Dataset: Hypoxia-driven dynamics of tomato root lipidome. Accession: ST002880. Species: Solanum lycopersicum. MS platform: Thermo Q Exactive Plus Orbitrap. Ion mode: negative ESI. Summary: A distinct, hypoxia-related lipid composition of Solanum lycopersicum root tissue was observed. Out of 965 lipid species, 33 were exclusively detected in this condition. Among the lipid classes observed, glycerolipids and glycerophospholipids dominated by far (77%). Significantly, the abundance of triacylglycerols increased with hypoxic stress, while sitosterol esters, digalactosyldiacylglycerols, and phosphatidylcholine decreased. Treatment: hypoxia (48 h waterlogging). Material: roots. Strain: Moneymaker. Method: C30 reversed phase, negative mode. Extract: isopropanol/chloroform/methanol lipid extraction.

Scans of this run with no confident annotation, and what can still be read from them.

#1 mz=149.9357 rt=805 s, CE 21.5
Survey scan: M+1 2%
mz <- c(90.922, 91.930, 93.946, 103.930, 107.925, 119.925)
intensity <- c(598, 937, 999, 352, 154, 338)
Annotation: Likely inorganic or metal-containing ion. Estimated probability 0.80.

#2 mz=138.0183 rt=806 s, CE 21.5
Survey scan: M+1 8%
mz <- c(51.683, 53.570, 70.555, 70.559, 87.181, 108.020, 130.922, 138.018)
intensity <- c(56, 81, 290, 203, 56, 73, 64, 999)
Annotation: Likely inorganic or metal-containing ion. A better scan would help confirm this. Estimated probability 0.78.

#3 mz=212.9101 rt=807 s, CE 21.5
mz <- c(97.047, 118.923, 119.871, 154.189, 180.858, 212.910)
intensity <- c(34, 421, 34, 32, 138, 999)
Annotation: Likely inorganic or metal-containing ion. A better scan would help confirm this. Estimated probability 0.78.

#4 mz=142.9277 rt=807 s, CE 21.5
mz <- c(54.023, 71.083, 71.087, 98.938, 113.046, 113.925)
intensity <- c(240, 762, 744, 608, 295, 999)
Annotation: Likely inorganic or metal-containing ion. A better scan would help confirm this. Estimated probability 0.78. The spectrum may be mixed.

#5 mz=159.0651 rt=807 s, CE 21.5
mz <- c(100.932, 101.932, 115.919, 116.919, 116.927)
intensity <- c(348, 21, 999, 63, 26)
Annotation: Likely inorganic or metal-containing ion. Estimated probability 0.80. The spectrum may be mixed.

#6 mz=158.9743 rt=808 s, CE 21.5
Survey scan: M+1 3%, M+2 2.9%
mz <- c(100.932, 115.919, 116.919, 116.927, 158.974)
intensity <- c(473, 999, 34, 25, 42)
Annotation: Likely inorganic or metal-containing ion. Estimated probability 0.80.

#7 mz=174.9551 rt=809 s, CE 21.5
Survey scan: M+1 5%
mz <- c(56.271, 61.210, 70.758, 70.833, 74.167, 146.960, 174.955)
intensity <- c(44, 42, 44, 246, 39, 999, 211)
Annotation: Likely inorganic or metal-containing ion. A better scan would help confirm this. Estimated probability 0.78.

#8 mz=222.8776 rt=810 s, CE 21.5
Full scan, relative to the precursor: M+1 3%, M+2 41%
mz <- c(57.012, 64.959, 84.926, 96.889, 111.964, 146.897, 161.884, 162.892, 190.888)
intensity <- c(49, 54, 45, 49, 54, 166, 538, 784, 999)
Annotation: Likely inorganic or metal-containing ion. Estimated probability 0.80.

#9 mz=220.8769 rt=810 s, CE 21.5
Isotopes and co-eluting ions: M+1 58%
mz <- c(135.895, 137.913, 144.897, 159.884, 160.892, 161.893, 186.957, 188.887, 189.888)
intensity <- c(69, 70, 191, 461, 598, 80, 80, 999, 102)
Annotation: Likely inorganic or metal-containing ion. Estimated probability 0.80.

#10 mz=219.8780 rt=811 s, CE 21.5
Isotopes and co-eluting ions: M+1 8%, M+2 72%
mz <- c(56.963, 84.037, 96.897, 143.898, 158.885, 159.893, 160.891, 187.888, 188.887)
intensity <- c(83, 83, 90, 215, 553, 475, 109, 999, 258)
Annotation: Likely inorganic or metal-containing ion. Estimated probability 0.80.

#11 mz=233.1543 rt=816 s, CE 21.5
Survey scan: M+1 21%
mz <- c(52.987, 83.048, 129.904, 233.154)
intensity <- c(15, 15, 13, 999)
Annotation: Best ion formula, uncertain: C15H21O2-. A better scan would help confirm this.

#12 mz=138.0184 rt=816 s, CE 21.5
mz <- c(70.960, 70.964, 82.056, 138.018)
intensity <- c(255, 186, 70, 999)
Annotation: Likely inorganic or metal-containing ion. A better scan would help confirm this. Estimated probability 0.78.

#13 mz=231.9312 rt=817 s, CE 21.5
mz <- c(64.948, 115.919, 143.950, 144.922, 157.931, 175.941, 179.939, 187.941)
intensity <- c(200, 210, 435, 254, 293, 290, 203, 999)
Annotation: Likely inorganic or metal-containing ion. Estimated probability 0.80.

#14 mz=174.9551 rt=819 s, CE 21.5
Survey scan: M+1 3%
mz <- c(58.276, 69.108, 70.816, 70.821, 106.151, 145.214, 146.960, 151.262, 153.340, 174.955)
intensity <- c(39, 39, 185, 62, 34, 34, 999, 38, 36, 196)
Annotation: Likely inorganic or metal-containing ion. A better scan would help confirm this. Estimated probability 0.78.

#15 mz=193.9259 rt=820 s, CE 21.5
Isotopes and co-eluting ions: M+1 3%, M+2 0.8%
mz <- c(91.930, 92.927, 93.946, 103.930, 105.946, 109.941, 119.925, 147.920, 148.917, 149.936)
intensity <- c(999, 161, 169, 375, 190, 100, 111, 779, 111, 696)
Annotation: Likely inorganic or metal-containing ion. Estimated probability 0.80.
